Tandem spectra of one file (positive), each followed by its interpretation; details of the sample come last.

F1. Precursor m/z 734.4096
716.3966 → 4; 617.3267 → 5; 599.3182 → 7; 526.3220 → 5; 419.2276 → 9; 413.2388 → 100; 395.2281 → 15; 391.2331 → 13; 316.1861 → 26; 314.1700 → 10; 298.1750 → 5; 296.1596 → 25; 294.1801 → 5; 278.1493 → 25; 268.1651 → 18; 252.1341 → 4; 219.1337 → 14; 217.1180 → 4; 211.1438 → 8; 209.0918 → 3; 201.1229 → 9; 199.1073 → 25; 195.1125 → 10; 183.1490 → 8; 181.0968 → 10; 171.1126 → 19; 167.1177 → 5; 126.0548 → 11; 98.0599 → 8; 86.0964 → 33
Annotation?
Tentative composition C35H56N7O10+. Confidence 0.55. It comes off at 155 s.
Assigned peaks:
m/z 716.3966 C35H54N7O9+
m/z 617.3267 C30H45N6O8+
m/z 526.3220 C25H44N5O7+
m/z 316.1861 C14H26N3O5+
m/z 314.1700 C14H24N3O5+
m/z 298.1750 C14H24N3O4+
m/z 296.1596 C14H22N3O4+
m/z 294.1801 C15H24N3O3+
m/z 278.1493 C14H20N3O3+
m/z 268.1651 C13H22N3O3+
m/z 252.1341 C12H18N3O3+
m/z 219.1337 C9H19N2O4+
m/z 211.1438 C11H19N2O2+
m/z 201.1229 C9H17N2O3+
m/z 199.1073 C9H15N2O3+
m/z 195.1125 C10H15N2O2+
m/z 183.1490 C10H19N2O+
m/z 181.0968 C9H13N2O2+
m/z 171.1126 C8H15N2O2+
m/z 167.1177 C9H15N2O+
m/z 126.0548 C6H8NO2+
m/z 98.0599 C5H8NO+
m/z 86.0964 C5H12N+

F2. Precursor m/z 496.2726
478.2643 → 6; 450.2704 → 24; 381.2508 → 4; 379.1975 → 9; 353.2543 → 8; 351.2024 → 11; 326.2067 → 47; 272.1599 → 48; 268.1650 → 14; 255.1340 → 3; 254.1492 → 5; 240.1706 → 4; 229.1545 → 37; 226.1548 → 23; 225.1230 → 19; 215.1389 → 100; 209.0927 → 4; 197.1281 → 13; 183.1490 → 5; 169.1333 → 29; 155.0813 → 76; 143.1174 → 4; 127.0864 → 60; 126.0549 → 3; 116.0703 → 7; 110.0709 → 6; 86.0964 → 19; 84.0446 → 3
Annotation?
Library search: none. Formula: undetermined. Small ions: 116.0703 C5H10NO2+, 110.0709 C5H8N3+, 86.0964 C5H12N+. Commonly read as 86.0964 (leucine or isoleucine immonium), though other structures fit. It comes off at 155 s.

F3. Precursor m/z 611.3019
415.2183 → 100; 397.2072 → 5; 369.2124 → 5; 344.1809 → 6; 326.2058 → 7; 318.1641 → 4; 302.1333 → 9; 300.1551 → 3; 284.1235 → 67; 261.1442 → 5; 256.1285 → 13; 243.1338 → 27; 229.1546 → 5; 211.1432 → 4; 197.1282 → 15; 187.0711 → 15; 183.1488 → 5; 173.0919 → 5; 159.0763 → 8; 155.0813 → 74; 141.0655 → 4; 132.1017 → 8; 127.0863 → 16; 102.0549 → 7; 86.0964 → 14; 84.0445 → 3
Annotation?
Likely formula C27H42N6O10 ([M+H]+, ion C27H43N6O10+). Confidence 0.75. It comes off at 155 s.
Assigned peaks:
m/z 415.2183 C18H31N4O7+
m/z 344.1809 C15H26N3O6+
m/z 284.1235 C12H18N3O5+
m/z 261.1442 C11H21N2O5+
m/z 256.1285 C11H18N3O4+
m/z 243.1338 C11H19N2O4+
m/z 229.1546 C11H21N2O3+
m/z 197.1282 C10H17N2O2+
m/z 187.0711 C7H11N2O4+
m/z 183.1488 C10H19N2O+
m/z 173.0919 C7H13N2O3+
m/z 159.0763 C6H11N2O3+
m/z 155.0813 C7H11N2O2+
m/z 132.1017 C6H14NO2+
m/z 127.0863 C6H11N2O+
m/z 102.0549 C4H8NO2+
m/z 86.0964 C5H12N+

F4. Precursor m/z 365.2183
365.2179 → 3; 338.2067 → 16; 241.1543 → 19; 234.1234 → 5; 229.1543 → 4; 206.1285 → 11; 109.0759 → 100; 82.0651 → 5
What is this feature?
Likely formula C18H28N4O4 ([M+H]+, ion C18H29N4O4+). Confidence 0.75. It comes off at 155 s.
Assigned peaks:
m/z 365.2179 C18H29N4O4+ (precursor)
m/z 338.2067 C17H28N3O4+
m/z 241.1543 C12H21N2O3+
m/z 234.1234 C12H16N3O2+
m/z 229.1543 C11H21N2O3+
m/z 206.1285 C11H16N3O+
m/z 109.0759 C6H9N2+
m/z 82.0651 C5H8N+

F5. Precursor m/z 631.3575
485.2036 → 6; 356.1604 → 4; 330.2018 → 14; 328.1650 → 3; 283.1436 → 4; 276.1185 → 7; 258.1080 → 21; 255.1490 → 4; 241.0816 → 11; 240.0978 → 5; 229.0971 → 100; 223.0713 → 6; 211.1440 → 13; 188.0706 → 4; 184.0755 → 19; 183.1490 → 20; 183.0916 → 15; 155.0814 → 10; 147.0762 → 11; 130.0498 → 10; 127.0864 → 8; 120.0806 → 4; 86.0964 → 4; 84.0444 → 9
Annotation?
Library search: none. Formula: undetermined. Small ions: 155.0814 C7H11N2O2+, 147.0762 C5H11N2O3+, 130.0498 C5H8NO3+, 84.0444 C4H6NO+. It comes off at 157 s.

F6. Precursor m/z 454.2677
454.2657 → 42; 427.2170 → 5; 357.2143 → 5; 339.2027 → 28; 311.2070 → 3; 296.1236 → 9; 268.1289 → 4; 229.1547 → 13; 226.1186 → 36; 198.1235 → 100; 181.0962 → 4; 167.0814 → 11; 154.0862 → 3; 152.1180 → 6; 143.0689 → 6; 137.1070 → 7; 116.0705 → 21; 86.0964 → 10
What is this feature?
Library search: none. Formula: undetermined. Small ions: 152.1180 C8H14N3+, 137.1070 C8H13N2+, 116.0705 C5H10NO2+, 86.0964 C5H12N+. It comes off at 157 s.

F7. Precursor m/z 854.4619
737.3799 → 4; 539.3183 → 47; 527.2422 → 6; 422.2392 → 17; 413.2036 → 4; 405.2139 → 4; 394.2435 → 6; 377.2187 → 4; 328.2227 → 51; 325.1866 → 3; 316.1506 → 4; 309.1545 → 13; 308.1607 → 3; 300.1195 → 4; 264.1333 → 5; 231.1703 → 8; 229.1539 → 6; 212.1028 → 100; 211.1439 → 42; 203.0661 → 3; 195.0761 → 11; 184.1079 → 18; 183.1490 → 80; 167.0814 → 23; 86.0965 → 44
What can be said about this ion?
Likely formula C38H63N9O13 ([M+H]+, ion C38H64N9O13+). Confidence 0.89. It comes off at 157 s.
Assigned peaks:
m/z 737.3799 C33H53N8O11+
m/z 264.1333 C13H18N3O3+
m/z 231.1703 C11H23N2O3+
m/z 229.1539 C11H21N2O3+
m/z 212.1028 C9H14N3O3+
m/z 211.1439 C11H19N2O2+
m/z 195.0761 C9H11N2O3+
m/z 184.1079 C8H14N3O2+
m/z 183.1490 C10H19N2O+
m/z 167.0814 C8H11N2O2+
m/z 86.0965 C5H12N+

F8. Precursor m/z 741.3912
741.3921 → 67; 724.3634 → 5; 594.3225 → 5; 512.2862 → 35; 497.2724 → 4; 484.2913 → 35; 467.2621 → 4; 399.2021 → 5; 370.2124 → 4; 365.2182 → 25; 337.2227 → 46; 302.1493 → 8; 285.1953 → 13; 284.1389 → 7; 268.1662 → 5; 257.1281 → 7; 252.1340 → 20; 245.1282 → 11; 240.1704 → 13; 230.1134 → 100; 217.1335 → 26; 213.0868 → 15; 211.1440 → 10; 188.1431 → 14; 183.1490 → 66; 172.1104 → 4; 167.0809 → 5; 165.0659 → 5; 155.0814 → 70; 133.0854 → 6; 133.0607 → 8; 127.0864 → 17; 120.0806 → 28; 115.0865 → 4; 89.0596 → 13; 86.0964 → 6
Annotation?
Likely formula C36H52N8O9 ([M+H]+, ion C36H53N8O9+). Confidence 0.85. It comes off at 158 s.
Ranked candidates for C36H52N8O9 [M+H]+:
CCC(C)C(NC(=O)C1CCCN1C(=O)CNC(=O)C1CCCN1C(=O)C(N)Cc1ccccc1)C(=O)N1CCCC1C(=O)NC(CC(N)=O)C(=O)O, p=47%
other, p=53%
Assigned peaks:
m/z 741.3921 C36H53N8O9+ (precursor)
m/z 724.3634 C36H50N7O9+
m/z 594.3225 C27H44N7O8+
m/z 302.1493 C16H20N3O3+
m/z 285.1953 C18H25N2O+
m/z 284.1389 C16H18N3O2+
m/z 268.1662 C13H22N3O3+
m/z 257.1281 C15H17N2O2+
m/z 252.1340 C12H18N3O3+
m/z 245.1282 C14H17N2O2+
m/z 240.1704 C12H22N3O2+
m/z 230.1134 C9H16N3O4+
m/z 217.1335 C13H17N2O+
m/z 213.0868 C9H13N2O4+
m/z 211.1440 C11H19N2O2+
m/z 188.1431 C13H18N+
m/z 183.1490 C10H19N2O+
m/z 167.0809 C8H11N2O2+
m/z 165.0659 C8H9N2O2+
m/z 155.0814 C7H11N2O2+
m/z 133.0607 C4H9N2O3+
m/z 127.0864 C6H11N2O+
m/z 120.0806 C8H10N+
m/z 115.0865 C5H11N2O+
m/z 86.0964 C5H12N+

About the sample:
Species: Pseudomonas
MS platform: Q Exactive
Study design: Bioactivity-guided fractionation of a crude Pseudomonas extract. The extract was separated by solid-phase extraction steps and numbered fractions, which were analysed by LC-MS/MS.
Study: Fractions Pseudomonas
